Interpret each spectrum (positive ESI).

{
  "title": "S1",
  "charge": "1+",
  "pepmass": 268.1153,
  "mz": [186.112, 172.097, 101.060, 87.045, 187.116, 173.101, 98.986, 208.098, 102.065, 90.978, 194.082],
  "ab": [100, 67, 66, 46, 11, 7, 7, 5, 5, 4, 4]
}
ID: C11H19NNaO5+; most likely C11H19NO5 as [M+Na]+. No structure assigned. Likely class: Carboxylic acids and derivatives. This ion alone may not settle the call. Observed at 426 s.

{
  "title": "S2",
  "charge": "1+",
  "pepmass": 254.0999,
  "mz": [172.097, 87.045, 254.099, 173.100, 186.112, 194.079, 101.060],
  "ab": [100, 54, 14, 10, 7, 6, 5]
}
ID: Fragment formulas: 186.112 C9H16NO3+, 172.097 C8H14NO3+, 87.045 C4H7O2+. [M+Na]+ of C10H17NO5; best candidate, uncertain: 2-[acetyl(2-acetyloxyethyl)amino]ethyl acetate, CC(=O)OCCN(CCOC(C)=O)C(C)=O. Observed at 430 s.
Structure candidates for C10H17NO5 [M+Na]+, most likely first: 2-[acetyl(2-acetyloxyethyl)amino]ethyl acetate, CC(=O)OCCN(CCOC(C)=O)C(C)=O 65%; something else 35%

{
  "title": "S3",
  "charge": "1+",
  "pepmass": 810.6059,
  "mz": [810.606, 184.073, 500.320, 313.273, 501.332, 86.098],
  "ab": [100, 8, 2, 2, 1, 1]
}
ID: Likely the lipid PC 38:4 (C46H84NO8P, [M+H]+). A better scan would help confirm this. Observed at 432 s.

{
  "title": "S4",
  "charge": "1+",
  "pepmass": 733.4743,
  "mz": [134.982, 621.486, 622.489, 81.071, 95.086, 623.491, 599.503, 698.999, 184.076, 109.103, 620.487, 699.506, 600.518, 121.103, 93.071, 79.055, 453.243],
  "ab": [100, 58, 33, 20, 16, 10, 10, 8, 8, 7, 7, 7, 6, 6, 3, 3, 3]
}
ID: Tentatively CCCCCC=CCC=CCCCCCCCC(=O)OCC(COP(=O)(O)OC)OC(=O)CCCCCCCC=CCC=CCCCCC or a related isomer (C40H71O8P, [M+Na]+). A better scan would help confirm this. Observed at 433 s.
Structure candidates for C40H71O8P [M+Na]+, most likely first: CCCCCC=CCC=CCCCCCCCC(=O)OCC(COP(=O)(O)OC)OC(=O)CCCCCCCC=CCC=CCCCCC 52%; CCC=CCC=CCC=CCCCCCCCCCC(=O)OC(COC(=O)CCCCCCCC=CCCCCCC)COP(=O)(O)OC 3%; something else 45%

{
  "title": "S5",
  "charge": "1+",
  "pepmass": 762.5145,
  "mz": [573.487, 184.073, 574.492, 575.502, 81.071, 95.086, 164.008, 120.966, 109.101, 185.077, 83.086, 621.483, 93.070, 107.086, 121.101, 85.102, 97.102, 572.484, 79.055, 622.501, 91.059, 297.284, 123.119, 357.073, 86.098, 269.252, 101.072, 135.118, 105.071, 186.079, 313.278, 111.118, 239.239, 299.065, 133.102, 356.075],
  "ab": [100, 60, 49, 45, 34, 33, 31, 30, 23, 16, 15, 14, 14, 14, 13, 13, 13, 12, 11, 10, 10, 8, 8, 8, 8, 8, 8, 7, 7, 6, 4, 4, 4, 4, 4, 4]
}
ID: Low-mass fragments fit 109.101 C8H13+, 95.086 C7H11+, 81.071 C6H9+. Formula: undetermined. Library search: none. Observed at 434 s.

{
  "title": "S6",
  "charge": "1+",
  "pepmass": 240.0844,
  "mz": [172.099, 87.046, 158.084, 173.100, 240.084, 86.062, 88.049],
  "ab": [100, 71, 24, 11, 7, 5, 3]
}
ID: The ion is C9H15NNaO5+. This ion alone may not settle the call. Much of the strong signal is not assigned to this ion. Observed at 435 s.

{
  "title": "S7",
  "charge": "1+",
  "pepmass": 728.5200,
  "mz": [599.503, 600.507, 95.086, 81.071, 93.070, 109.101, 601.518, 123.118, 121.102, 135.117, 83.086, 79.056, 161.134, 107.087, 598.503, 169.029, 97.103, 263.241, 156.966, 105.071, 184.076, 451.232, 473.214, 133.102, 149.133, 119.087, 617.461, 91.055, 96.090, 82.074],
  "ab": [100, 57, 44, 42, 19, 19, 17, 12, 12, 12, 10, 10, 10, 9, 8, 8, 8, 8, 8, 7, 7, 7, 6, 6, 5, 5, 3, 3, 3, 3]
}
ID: Fragment formulas: 599.503 C39H67O4+, 95.086 C7H11+, 93.070 C7H9+, 81.071 C6H9+. Likely CCCCCC=CCC=CCCCCCCCC(=O)OCC(COP(=O)(O)OC)OC(=O)CCCCCCCC=CCC=CCCCCC or a close isomer (C40H71O8P, [M+NH4]+). Observed at 435 s.
Structure candidates for C40H71O8P [M+NH4]+, most likely first: CCCCCC=CCC=CCCCCCCCC(=O)OCC(COP(=O)(O)OC)OC(=O)CCCCCCCC=CCC=CCCCCC 72%; CCC=CCC=CCC=CCCCCCCCCCC(=O)OC(COC(=O)CCCCCCCC=CCCCCCC)COP(=O)(O)OC 3%; something else 25%

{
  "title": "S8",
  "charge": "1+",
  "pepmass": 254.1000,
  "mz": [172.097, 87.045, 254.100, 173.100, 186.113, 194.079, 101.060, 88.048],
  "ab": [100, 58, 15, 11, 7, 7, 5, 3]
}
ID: Main product ions: 172.097 C8H14NO3+, 87.045 C4H7O2+. [M+Na]+ of C10H17NO5; best candidate, uncertain: 2-[acetyl(2-acetyloxyethyl)amino]ethyl acetate, CC(=O)OCCN(CCOC(C)=O)C(C)=O. Likely class: Carboxylic acids and derivatives. Observed at 436 s.
Structure candidates for C10H17NO5 [M+Na]+, most likely first: 2-[acetyl(2-acetyloxyethyl)amino]ethyl acetate, CC(=O)OCCN(CCOC(C)=O)C(C)=O 65%; something else 35%

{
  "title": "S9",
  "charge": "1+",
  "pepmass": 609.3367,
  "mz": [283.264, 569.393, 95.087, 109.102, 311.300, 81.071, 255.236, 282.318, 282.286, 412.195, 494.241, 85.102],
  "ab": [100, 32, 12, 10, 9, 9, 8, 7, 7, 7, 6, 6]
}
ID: Ion formula probably C34H50NaO8+. A better scan would help confirm this. Observed at 437 s.

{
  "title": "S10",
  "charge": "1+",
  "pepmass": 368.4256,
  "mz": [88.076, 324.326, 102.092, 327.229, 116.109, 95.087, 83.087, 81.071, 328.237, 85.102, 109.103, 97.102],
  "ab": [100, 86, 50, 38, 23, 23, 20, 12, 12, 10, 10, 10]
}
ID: Low-mass fragments fit 102.092 C5H12NO+, 88.076 C4H10NO+, 85.102 C6H13+. Formula: undetermined. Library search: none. Observed at 438 s.

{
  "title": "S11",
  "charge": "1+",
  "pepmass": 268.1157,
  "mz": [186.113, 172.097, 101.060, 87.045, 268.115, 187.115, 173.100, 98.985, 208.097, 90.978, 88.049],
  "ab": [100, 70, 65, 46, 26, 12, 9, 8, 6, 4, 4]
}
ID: C11H19NNaO5+; most likely C11H19NO5 as [M+Na]+. No structure assigned. Likely class: Carboxylic acids and derivatives. This ion alone may not settle the call. Observed at 439 s.

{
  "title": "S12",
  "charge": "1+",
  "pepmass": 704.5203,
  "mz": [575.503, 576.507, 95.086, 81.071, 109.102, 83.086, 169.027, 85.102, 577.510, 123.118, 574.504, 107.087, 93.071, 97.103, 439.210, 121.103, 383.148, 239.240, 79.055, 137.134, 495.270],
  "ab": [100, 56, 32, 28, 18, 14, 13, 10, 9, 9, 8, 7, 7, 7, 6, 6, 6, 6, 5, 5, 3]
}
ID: Peaks explained: 575.503 C37H67O4+, 95.086 C7H11+. C38H75NO8P+; most likely C38H71O8P as [M+NH4]+. No structure assigned. Likely class: Glycerophospholipids. Observed at 439 s.
Structure candidates for C38H71O8P [M+NH4]+, most likely first: CCCCCC=CCC=CCCCCCCCC(=O)OC(COC(=O)CCCCCCCCCCCCCCC)COP(=O)(O)OC 30%; CCCCCC=CCC=CCCCCCCCC(=O)OCC(COP(=O)(O)OC)OC(=O)CCCCCCCCCCCCCCC (in silico) 4%; something else 66%

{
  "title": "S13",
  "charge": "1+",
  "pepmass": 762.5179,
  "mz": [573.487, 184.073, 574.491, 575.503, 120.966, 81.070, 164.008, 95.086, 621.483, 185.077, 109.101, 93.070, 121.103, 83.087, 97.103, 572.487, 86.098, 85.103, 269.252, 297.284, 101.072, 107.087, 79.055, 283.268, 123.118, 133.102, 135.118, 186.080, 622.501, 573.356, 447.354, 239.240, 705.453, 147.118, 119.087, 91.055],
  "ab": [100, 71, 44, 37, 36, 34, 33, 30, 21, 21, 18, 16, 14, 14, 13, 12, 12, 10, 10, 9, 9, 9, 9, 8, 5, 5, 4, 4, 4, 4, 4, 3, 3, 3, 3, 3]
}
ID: Low-mass fragments fit 109.101 C8H13+, 95.086 C7H11+, 81.070 C6H9+. Formula: undetermined. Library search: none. Observed at 440 s.

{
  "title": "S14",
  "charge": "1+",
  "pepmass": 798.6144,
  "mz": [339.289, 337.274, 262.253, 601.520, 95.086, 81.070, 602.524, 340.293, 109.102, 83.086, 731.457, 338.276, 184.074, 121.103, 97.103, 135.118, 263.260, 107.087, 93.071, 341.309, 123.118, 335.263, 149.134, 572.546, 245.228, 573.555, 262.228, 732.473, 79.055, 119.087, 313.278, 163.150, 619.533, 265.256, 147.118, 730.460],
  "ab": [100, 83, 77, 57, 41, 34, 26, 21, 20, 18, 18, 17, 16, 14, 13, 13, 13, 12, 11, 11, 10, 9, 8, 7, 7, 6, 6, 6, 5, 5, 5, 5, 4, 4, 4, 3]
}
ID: Low-mass fragments fit 109.102 C8H13+, 95.086 C7H11+, 81.070 C6H9+. Formula: undetermined. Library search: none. Observed at 441 s.

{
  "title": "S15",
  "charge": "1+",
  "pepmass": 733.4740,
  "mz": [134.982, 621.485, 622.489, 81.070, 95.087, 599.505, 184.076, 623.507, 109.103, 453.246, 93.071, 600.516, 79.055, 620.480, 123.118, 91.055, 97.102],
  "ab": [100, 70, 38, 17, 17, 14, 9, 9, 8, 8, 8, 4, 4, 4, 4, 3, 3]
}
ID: Tentatively CCCCCC=CCC=CCCCCCCCC(=O)OCC(COP(=O)(O)OC)OC(=O)CCCCCCCC=CCC=CCCCCC or a related isomer (C40H71O8P, [M+Na]+). A better scan would help confirm this. Observed at 442 s.
Structure candidates for C40H71O8P [M+Na]+, most likely first: CCCCCC=CCC=CCCCCCCCC(=O)OCC(COP(=O)(O)OC)OC(=O)CCCCCCCC=CCC=CCCCCC 54%; CCC=CCC=CCC=CCCCCCCCCCC(=O)OC(COC(=O)CCCCCCCC=CCCCCCC)COP(=O)(O)OC 3%; something else 43%

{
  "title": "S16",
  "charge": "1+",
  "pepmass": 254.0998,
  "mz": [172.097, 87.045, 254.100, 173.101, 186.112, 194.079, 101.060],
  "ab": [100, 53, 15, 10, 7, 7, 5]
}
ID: Fragments: 194.079 C8H13NNaO3+, 186.112 C9H16NO3+, 172.097 C8H14NO3+, 87.045 C4H7O2+. [M+Na]+ of C10H17NO5; best candidate, uncertain: 2-[acetyl(2-acetyloxyethyl)amino]ethyl acetate, CC(=O)OCCN(CCOC(C)=O)C(C)=O. Likely class: Carboxylic acids and derivatives. Observed at 442 s.
Structure candidates for C10H17NO5 [M+Na]+, most likely first: 2-[acetyl(2-acetyloxyethyl)amino]ethyl acetate, CC(=O)OCCN(CCOC(C)=O)C(C)=O 65%; something else 35%

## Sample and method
Organism: Zea mays
Instrument: Q-Exactive
Health: infected
Method: Q-Exactive LC-MS/MS
Title: 3D-Maize I
Tags: Maize, Metabolomics, LC-MS/MS
